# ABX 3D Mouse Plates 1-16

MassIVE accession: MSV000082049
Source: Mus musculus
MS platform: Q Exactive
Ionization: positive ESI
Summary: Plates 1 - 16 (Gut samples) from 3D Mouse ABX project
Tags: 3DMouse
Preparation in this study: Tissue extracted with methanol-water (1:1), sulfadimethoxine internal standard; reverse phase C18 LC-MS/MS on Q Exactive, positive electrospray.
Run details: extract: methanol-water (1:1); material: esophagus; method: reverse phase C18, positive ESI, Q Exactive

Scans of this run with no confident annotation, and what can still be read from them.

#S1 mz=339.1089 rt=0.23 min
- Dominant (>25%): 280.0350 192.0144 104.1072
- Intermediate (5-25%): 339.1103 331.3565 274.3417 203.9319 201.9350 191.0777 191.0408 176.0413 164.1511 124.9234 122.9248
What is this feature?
Losses from the precursor: C3H9N to 280.0350. By mass alone: 104.1072 C5H14NO+. Possible markers: 104.1072 (choline). Formula: undetermined. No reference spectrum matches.

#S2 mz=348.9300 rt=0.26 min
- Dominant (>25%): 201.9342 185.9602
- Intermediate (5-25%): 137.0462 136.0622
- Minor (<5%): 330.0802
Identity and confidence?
Reads as inorganic or metal-containing ion.

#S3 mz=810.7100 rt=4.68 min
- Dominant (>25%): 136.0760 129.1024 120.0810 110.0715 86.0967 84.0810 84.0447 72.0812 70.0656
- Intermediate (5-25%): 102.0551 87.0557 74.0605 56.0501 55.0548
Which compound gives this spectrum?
By mass alone: 86.0967 C5H12N+, 72.0812 C4H10N+, 70.0656 C4H8N+. Possible markers: 86.0967 (leucine or isoleucine immonium), 70.0656 (proline immonium). Formula: undetermined. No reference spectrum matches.

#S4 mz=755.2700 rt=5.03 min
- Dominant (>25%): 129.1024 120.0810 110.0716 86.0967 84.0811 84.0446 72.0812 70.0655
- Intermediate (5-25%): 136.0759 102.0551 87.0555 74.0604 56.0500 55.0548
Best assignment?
By mass alone: 86.0967 C5H12N+, 72.0812 C4H10N+, 70.0655 C4H8N+. Possible markers: 86.0967 (leucine or isoleucine immonium), 70.0655 (proline immonium). Formula: undetermined. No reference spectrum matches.

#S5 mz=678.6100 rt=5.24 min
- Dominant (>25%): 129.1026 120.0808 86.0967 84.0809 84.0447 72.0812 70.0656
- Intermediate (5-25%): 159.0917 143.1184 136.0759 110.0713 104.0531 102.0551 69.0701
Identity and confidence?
By mass alone: 86.0967 C5H12N+, 84.0809 C5H10N+, 72.0812 C4H10N+. Possible markers: 86.0967 (leucine or isoleucine immonium), 84.0809 (lysine or pipecolate immonium). Formula: undetermined. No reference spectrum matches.

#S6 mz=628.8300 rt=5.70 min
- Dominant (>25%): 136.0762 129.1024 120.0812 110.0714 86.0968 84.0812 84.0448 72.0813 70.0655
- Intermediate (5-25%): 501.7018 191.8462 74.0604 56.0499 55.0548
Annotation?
By mass alone: 86.0968 C5H12N+, 84.0812 C5H10N+, 72.0813 C4H10N+. Possible markers: 86.0968 (leucine or isoleucine immonium), 84.0812 (lysine or pipecolate immonium). Formula: undetermined. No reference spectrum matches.

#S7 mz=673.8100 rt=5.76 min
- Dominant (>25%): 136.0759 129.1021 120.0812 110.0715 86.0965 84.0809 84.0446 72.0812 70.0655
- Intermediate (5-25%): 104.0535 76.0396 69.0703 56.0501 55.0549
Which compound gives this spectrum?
By mass alone: 120.0812 C8H10N+, 86.0965 C5H12N+, 72.0812 C4H10N+. Possible markers: 120.0812 (phenylalanine immonium), 86.0965 (leucine or isoleucine immonium). Formula: undetermined. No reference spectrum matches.

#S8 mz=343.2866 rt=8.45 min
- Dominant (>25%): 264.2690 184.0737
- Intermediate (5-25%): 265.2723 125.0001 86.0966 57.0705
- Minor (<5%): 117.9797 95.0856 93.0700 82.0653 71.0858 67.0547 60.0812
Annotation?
By mass alone: 86.0966 C5H12N+, 57.0705 C4H9+. Formula: undetermined. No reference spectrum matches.
